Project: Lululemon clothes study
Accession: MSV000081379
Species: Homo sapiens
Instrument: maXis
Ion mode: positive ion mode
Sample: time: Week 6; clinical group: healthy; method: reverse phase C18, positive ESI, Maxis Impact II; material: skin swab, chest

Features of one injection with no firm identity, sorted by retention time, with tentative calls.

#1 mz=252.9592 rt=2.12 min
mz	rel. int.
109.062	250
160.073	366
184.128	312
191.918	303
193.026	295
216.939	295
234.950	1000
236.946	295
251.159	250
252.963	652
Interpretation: Neutral losses: H2O to 234.950, 2 H2O to 216.939.

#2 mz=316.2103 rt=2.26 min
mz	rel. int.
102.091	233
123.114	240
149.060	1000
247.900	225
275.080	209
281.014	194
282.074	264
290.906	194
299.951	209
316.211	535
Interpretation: The ion is C16H30NO5+. A better scan would help confirm this. Much of the strong signal is not assigned to this ion.

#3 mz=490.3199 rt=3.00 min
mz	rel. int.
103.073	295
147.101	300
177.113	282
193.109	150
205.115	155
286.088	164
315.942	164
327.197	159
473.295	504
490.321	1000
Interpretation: Tentative composition C21H48NO11+.

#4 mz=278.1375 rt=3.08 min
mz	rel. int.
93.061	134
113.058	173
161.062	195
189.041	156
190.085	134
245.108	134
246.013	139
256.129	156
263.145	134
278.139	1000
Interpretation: Tentative composition C15H20NO4+. Another ion of the same compound would help confirm this. Much of the strong signal is not assigned to this ion.

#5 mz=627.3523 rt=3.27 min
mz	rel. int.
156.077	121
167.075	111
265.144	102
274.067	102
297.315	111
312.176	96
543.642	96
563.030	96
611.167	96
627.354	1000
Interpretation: Tentative composition C27H56NaO14+. Another ion of the same compound would help confirm this.

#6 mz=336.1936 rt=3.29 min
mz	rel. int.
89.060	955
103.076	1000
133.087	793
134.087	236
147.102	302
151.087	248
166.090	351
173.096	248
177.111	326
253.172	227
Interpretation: By mass alone: 89.060 C4H9O2+. Commonly read as 89.060 (polyethylene glycol unit), though other structures fit.

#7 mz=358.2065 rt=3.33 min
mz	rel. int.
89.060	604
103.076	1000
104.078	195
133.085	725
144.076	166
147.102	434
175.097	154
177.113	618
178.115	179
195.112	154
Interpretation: By mass alone: 89.060 C4H9O2+. Commonly read as 89.060 (polyethylene glycol unit), though other structures fit.

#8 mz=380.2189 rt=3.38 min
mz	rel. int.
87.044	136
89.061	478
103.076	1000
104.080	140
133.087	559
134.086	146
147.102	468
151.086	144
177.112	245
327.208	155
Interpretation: By mass alone: 89.061 C4H9O2+, 87.044 C4H7O2+. Commonly read as 89.061 (polyethylene glycol unit), though other structures fit.

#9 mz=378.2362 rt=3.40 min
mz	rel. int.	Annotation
89.060	684
103.076	1000	C5H11O2+
133.085	763
134.089	155
147.102	333	C7H15O3+
151.084	136
175.105	112
177.112	393
199.125	118	C13H15N2+
221.137	205
Interpretation: Tentative composition C20H32N3O4+. Confidence 0.51.

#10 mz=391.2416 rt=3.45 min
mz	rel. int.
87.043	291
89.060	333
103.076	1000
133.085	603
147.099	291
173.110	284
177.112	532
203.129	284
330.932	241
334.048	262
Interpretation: By mass alone: 89.060 C4H9O2+, 87.043 C4H7O2+. Commonly read as 89.060 (polyethylene glycol unit), though other structures fit.

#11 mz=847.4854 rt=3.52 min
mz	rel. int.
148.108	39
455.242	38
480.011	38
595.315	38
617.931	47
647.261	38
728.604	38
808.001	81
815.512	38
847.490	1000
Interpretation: Tentative composition C37H76NaO19+. Another ion of the same compound would help confirm this.

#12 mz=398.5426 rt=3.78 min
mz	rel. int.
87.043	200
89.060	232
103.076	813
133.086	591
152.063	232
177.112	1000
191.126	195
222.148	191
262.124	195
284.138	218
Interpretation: By mass alone: 89.060 C4H9O2+, 87.043 C4H7O2+. Commonly read as 89.060 (polyethylene glycol unit), though other structures fit.

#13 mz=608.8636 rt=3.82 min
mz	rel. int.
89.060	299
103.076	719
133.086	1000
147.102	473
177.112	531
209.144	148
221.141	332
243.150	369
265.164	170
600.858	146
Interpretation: By mass alone: 89.060 C4H9O2+. Commonly read as 89.060 (polyethylene glycol unit), though other structures fit.

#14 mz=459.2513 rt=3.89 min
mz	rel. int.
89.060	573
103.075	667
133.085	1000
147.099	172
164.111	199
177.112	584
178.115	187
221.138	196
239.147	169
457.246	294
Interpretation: By mass alone: 89.060 C4H9O2+. Commonly read as 89.060 (polyethylene glycol unit), though other structures fit. Candidate ion formulas, none certain: C22H39N2O6S+ (score 0.10, explains 83%).

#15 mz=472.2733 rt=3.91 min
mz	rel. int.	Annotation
89.061	495	C4H9O2+
103.075	1000	C5H11O2+
131.072	228	C6H11O3+
133.086	914	C6H13O3+
147.100	562	C7H15O3+
177.113	938	C8H17O4+
188.105	362
196.120	238
221.136	238	C10H21O5+
233.066	371	C9H13O7+
Interpretation: Tentative composition C20H42NO11+. Confidence 0.58.
